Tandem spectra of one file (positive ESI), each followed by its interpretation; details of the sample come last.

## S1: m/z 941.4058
163.0605: 999 C6H11O5+, 145.0496: 986 C6H9O4+, 325.1130: 659 C12H21O10+, 127.0392: 184 C6H7O3+, 326.1160: 94, 289.0934: 88 C12H17O8+, 164.0633: 84, 146.0526: 69, 85.0294: 62 C4H5O2+, 293.1955: 61 C14H29O6+
Assignment: Tentatively CCCCCCCCOC1OC(CO)C(O)C(O)C1OC1OC(CO)C(O)C(OC2OC(CO)C(O)C(OC3OC(CO)C(O)C(OC4OC(CO)C(O)C(O)C4O)C3O)C2O)C1O or a related isomer (C38H68O26, [M+H]+). Likely class: Fatty Acyls. Elutes at 4.0 min.

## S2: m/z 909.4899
145.0500: 999 C6H9O4+, 163.0605: 802 C6H11O5+, 325.1139: 234 C12H21O10+, 127.0392: 175 C6H7O3+, 293.1964: 141 C14H29O6+, 85.0291: 103 C4H5O2+, 146.0530: 75, 164.0638: 54, 97.0284: 37, 326.1164: 30
Assignment: Tentative composition C40H77O22+. This ion alone may not settle the call. Elutes at 4.5 min.

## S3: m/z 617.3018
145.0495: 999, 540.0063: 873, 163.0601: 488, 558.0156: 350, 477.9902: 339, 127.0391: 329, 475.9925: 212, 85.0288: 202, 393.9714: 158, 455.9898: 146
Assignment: Likely formula C26H48O16 ([M+H]+, ion C26H49O16+). Much of the strong signal is not assigned to this ion. Elutes at 4.1 min.

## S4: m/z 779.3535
145.0499: 999 C6H9O4+, 163.0598: 815 C6H11O5+, 127.0392: 252 C6H7O3+, 325.1115: 227, 85.0284: 196 C4H5O2+, 146.0538: 92, 164.0638: 80, 289.0902: 72, 313.1124: 62 C11H21O10+, 415.0463: 59
Assignment: Tentatively CCCCCCCCOC1OC(COC2OC(COC3OC(COC4OC(CO)C(O)C(O)C4O)C(O)C(O)C3O)C(O)C(O)C2O)C(O)C(O)C1O or a related isomer (C32H58O21, [M+H]+). Elutes at 3.9 min.

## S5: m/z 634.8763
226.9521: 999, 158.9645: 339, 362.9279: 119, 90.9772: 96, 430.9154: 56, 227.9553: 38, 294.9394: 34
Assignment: Reads as inorganic or metal-containing ion. Elutes at 0.4 min.

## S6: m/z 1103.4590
325.1136: 999 C12H21O10+, 163.0602: 750 C6H11O5+, 145.0492: 433 C6H9O4+, 326.1159: 114, 289.0909: 112, 487.1660: 95 C18H31O15+, 293.1963: 90 C14H29O6+, 164.0642: 60, 449.2000: 52, 127.0381: 50
Assignment: Tentative composition C44H79O31+. Elutes at 3.8 min.

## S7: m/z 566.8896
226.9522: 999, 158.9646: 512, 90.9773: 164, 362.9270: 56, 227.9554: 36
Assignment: Reads as inorganic or metal-containing ion. Elutes at 0.3 min.

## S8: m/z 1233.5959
163.0607: 999 C6H11O5+, 325.1136: 972 C12H21O10+, 145.0498: 734 C6H9O4+, 293.1969: 286 C14H29O6+, 127.0396: 118 C6H7O3+, 326.1172: 115, 289.0923: 96 C12H17O8+, 164.0634: 87, 85.0287: 59 C4H5O2+, 487.1666: 48 C18H31O15+
Assignment: Tentative composition C59H93O27+. Likely class: Prenol lipids. Elutes at 4.4 min.

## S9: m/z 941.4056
163.0608: 999 C6H11O5+, 145.0494: 859 C6H9O4+, 325.1142: 655 C12H21O10+, 127.0394: 156 C6H7O3+, 326.1201: 146, 85.0300: 117, 289.0921: 106 C12H17O8+, 146.0535: 68, 293.1959: 61 C14H29O6+, 164.0636: 56
Assignment: Tentatively CCCCCCCCOC1OC(CO)C(O)C(O)C1OC1OC(CO)C(O)C(OC2OC(CO)C(O)C(OC3OC(CO)C(O)C(OC4OC(CO)C(O)C(O)C4O)C3O)C2O)C1O or a related isomer (C38H68O26, [M+H]+). Likely class: Fatty Acyls. Elutes at 3.9 min.

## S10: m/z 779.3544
145.0497: 999 C6H9O4+, 163.0603: 668 C6H11O5+, 127.0389: 246 C6H7O3+, 325.1132: 198 C12H21O10+, 85.0291: 145 C4H5O2+, 146.0529: 75, 97.0288: 51 C5H5O2+, 164.0634: 45, 289.0924: 35, 91.0396: 31
Assignment: Tentatively CCCCCCCCOC1OC(COC2OC(COC3OC(COC4OC(CO)C(O)C(O)C4O)C(O)C(O)C3O)C(O)C(O)C2O)C(O)C(O)C1O or a related isomer (C32H58O21, [M+H]+). Elutes at 4.2 min.

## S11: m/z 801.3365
801.3362: 999 precursor, 639.2858: 27 C26H48NaO16+, 163.0609: 18 C6H11O5+, 145.0485: 14, 477.2321: 14 C20H38NaO11+, 640.2783: 8, 127.0365: 8 C4H8NaO3+, 164.0646: 7, 509.1433: 7
Assignment: Tentatively CCCCCCCCOC1OC(COC2OC(COC3OC(COC4OC(CO)C(O)C(O)C4O)C(O)C(O)C3O)C(O)C(O)C2O)C(O)C(O)C1O or a related isomer (C32H58O21, [M+Na]+). This ion alone may not settle the call. Elutes at 4.2 min.

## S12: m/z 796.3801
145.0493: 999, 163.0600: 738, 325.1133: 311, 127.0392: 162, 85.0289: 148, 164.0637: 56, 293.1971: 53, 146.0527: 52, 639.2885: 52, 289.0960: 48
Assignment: Fragments with one fitting formula: 127.0392 C6H7O3+, 85.0289 C4H5O2+. No confident formula. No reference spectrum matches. Elutes at 4.3 min.

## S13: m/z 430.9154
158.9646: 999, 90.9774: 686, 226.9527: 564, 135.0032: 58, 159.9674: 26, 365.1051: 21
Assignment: Reads as salt cluster ion (C6H6O12Na7+). Elutes at 0.3 min.

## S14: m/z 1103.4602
325.1133: 999 C12H21O10+, 163.0603: 852 C6H11O5+, 145.0494: 614 C6H9O4+, 326.1175: 172, 127.0392: 114 C6H7O3+, 289.0936: 99 C12H17O8+, 487.1676: 79 C18H31O15+, 293.1960: 75 C14H29O6+, 164.0633: 72, 85.0296: 53
Assignment: Tentative composition C44H79O31+. Elutes at 4.0 min.

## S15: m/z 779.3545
145.0499: 999 C6H9O4+, 163.0606: 683 C6H11O5+, 325.1131: 219 C12H21O10+, 127.0388: 208 C6H7O3+, 85.0293: 134 C4H5O2+, 146.0529: 61, 289.0911: 55 C12H17O8+, 164.0638: 47, 97.0292: 42 C5H5O2+, 91.0398: 32
Assignment: Tentatively CCCCCCCCOC1OC(COC2OC(COC3OC(COC4OC(CO)C(O)C(O)C4O)C(O)C(O)C3O)C(O)C(O)C2O)C(O)C(O)C1O or a related isomer (C32H58O21, [M+H]+). Elutes at 4.0 min.

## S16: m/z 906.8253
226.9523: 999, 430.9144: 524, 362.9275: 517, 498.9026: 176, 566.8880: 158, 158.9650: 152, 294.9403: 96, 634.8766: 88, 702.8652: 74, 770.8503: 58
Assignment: Reads as salt cluster ion (C13H13O26Na14+). Elutes at 0.4 min.

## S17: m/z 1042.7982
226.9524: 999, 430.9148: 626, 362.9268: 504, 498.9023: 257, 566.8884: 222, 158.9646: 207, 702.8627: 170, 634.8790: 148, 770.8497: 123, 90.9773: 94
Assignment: Reads as salt cluster ion (C15H13O28F3Na15+). Elutes at 0.5 min.

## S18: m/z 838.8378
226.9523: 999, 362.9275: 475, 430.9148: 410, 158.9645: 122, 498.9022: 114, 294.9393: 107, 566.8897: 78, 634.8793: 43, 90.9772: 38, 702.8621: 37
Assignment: Reads as salt cluster ion (C12H8O20F6Na11+). Elutes at 0.4 min.

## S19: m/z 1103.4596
325.1137: 999 C12H21O10+, 163.0605: 810 C6H11O5+, 145.0495: 510 C6H9O4+, 326.1172: 164, 127.0387: 96 C6H7O3+, 289.0911: 83 C12H17O8+, 293.1968: 78 C14H29O6+, 487.1664: 74 C18H31O15+, 164.0641: 58, 85.0284: 54 C4H5O2+
Assignment: Tentative composition C44H79O31+. Elutes at 4.0 min.

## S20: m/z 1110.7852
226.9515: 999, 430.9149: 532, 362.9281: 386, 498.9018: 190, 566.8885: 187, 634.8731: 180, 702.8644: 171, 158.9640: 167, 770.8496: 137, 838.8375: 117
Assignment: Reads as salt cluster ion (C16H12O28F6Na15+). Elutes at 0.5 min.

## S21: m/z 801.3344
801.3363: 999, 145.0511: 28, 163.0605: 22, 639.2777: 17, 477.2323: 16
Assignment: Tentative composition C32H58NaO21+. This ion alone may not settle the call. Elutes at 4.0 min.

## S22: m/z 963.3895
963.3859: 999 precursor, 145.0484: 46 C4H10NaO4+, 163.0596: 46 C6H11O5+, 325.1098: 32 C10H22NaO10+, 922.0005: 24, 326.1195: 18, 287.1461: 17 C12H24NaO6+, 415.0508: 17, 604.2213: 16
Assignment: Tentatively CCCCCCCCOC1OC(CO)C(O)C(O)C1OC1OC(CO)C(O)C(OC2OC(CO)C(O)C(OC3OC(CO)C(O)C(OC4OC(CO)C(O)C(O)C4O)C3O)C2O)C1O or a related isomer (C38H68O26, [M+Na]+). This ion alone may not settle the call. Elutes at 3.9 min.

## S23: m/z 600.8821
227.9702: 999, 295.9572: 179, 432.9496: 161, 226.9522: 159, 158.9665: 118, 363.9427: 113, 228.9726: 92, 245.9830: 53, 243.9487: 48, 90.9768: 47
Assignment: Reads as inorganic or metal-containing ion. Elutes at 0.5 min.

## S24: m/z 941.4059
163.0605: 999 C6H11O5+, 145.0497: 857 C6H9O4+, 325.1137: 656 C12H21O10+, 127.0394: 135 C6H7O3+, 289.0916: 98 C12H17O8+, 326.1168: 95, 293.1985: 87, 85.0292: 78 C4H5O2+, 164.0642: 67, 146.0538: 59
Assignment: Tentatively CCCCCCCCOC1OC(CO)C(O)C(O)C1OC1OC(CO)C(O)C(OC2OC(CO)C(O)C(OC3OC(CO)C(O)C(OC4OC(CO)C(O)C(O)C4O)C3O)C2O)C1O or a related isomer (C38H68O26, [M+H]+). Likely class: Fatty Acyls. Elutes at 4.1 min.

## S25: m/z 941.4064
163.0602: 999 C6H11O5+, 145.0496: 989 C6H9O4+, 325.1134: 783 C12H21O10+, 127.0392: 148 C6H7O3+, 85.0279: 98 C4H5O2+, 289.0930: 98 C12H17O8+, 326.1169: 98, 164.0629: 92, 146.0525: 67, 293.1935: 61
Assignment: Tentatively CCCCCCCCOC1OC(CO)C(O)C(O)C1OC1OC(CO)C(O)C(OC2OC(CO)C(O)C(OC3OC(CO)C(O)C(OC4OC(CO)C(O)C(O)C4O)C3O)C2O)C1O or a related isomer (C38H68O26, [M+H]+). Likely class: Fatty Acyls. Elutes at 3.9 min.

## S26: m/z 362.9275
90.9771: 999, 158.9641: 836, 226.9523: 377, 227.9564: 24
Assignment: Reads as inorganic or metal-containing ion. Elutes at 0.3 min.

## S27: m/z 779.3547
145.0499: 999 C6H9O4+, 163.0605: 859 C6H11O5+, 127.0393: 247 C6H7O3+, 325.1137: 245 C12H21O10+, 85.0290: 167 C4H5O2+, 146.0535: 78, 164.0638: 72, 289.0914: 53 C12H17O8+, 293.1966: 48 C14H29O6+, 326.1187: 32
Assignment: Tentatively CCCCCCCCOC1OC(COC2OC(COC3OC(COC4OC(CO)C(O)C(O)C4O)C(O)C(O)C3O)C(O)C(O)C2O)C(O)C(O)C1O or a related isomer (C32H58O21, [M+H]+). Elutes at 4.1 min.

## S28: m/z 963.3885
963.3879: 999 precursor, 163.0608: 71 C6H11O5+, 145.0499: 34 C6H9O4+, 325.1142: 31 C12H21O10+, 801.3323: 14, 326.1145: 12, 802.3545: 11
Assignment: Tentatively CCCCCCCCOC1OC(CO)C(O)C(O)C1OC1OC(CO)C(O)C(OC2OC(CO)C(O)C(OC3OC(CO)C(O)C(OC4OC(CO)C(O)C(O)C4O)C3O)C2O)C1O or a related isomer (C38H68O26, [M+Na]+). This ion alone may not settle the call. Elutes at 4.0 min.

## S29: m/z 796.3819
145.0500: 999 C6H9O4+, 163.0603: 768 C6H11O5+, 325.1144: 325 C12H21O10+, 127.0391: 226 C6H7O3+, 85.0293: 122 C4H5O2+, 146.0531: 120, 293.1953: 90 C14H29O6+, 164.0636: 73, 639.2789: 49, 289.0901: 42
Assignment: Tentative composition C32H62NO21+. This ion alone may not settle the call. Elutes at 4.2 min.

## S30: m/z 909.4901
145.0499: 999 C6H9O4+, 163.0606: 775 C6H11O5+, 325.1133: 234 C12H21O10+, 127.0391: 167 C6H7O3+, 293.1968: 112 C14H29O6+, 85.0291: 109 C4H5O2+, 146.0531: 75, 164.0640: 55, 326.1157: 33, 289.0924: 32
Assignment: Tentative composition C40H77O22+. This ion alone may not settle the call. Elutes at 4.5 min.

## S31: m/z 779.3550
145.0498: 999 C6H9O4+, 163.0599: 624 C6H11O5+, 325.1130: 234 C12H21O10+, 127.0389: 199 C6H7O3+, 85.0294: 103 C4H5O2+, 146.0502: 45, 289.0902: 35, 293.1942: 35, 97.0274: 33, 313.0989: 31
Assignment: Tentatively CCCCCCCCOC1OC(COC2OC(COC3OC(COC4OC(CO)C(O)C(O)C4O)C(O)C(O)C3O)C(O)C(O)C2O)C(O)C(O)C1O or a related isomer (C32H58O21, [M+H]+). Elutes at 4.0 min.

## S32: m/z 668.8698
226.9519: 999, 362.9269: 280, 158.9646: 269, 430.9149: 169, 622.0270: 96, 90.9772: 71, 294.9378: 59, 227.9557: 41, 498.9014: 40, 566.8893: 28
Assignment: Reads as inorganic or metal-containing ion. Elutes at 0.4 min.

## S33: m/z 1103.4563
325.1148: 999 C12H21O10+, 163.0605: 710 C6H11O5+, 145.0497: 542 C6H9O4+, 326.1180: 136, 127.0393: 121 C6H7O3+, 289.0916: 119 C12H17O8+, 164.0647: 102, 293.1940: 72, 487.1615: 57 C25H27O10+, 85.0282: 46 C4H5O2+
Assignment: Tentative composition C44H79O31+. Elutes at 3.8 min.

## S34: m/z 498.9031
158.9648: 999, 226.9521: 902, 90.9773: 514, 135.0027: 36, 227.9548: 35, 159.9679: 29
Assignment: Reads as salt cluster ion (C7H3O10F6Na6+). Elutes at 0.3 min.

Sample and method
Source given for the study: food metagenome
Instrument: maXis
This injection: method: C18 reverse phase, positive ESI, maXis Impact HD; extract: ethanol-water (9:1)
Study: GFOP - Food - Plate1-26;28
